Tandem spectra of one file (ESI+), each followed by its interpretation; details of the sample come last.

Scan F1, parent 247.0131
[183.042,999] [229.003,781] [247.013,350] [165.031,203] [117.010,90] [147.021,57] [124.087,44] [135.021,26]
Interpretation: Ion C5H13O7P2+, likely [M+H]+ of C5H12O7P2; structure open. Observed at 2.3 min.

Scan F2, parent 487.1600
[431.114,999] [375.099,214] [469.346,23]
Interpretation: Candidate ion formulas, none certain: C26H23N4O6+ (70% of fragment height). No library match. Observed at 4.6 min.

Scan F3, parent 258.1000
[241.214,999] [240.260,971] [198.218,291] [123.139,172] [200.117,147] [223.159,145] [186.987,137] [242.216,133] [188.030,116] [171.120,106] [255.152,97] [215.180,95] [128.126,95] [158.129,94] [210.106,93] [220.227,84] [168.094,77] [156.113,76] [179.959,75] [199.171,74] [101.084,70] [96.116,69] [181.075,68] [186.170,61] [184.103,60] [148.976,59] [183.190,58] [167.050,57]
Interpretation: By mass alone: 158.129 C7H16N3O+, 156.113 C7H14N3O+. No formula scored well. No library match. Observed at 10.8 min.

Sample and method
Sample origin: Homo sapiens
MS platform: LTQ Velos ETD
Study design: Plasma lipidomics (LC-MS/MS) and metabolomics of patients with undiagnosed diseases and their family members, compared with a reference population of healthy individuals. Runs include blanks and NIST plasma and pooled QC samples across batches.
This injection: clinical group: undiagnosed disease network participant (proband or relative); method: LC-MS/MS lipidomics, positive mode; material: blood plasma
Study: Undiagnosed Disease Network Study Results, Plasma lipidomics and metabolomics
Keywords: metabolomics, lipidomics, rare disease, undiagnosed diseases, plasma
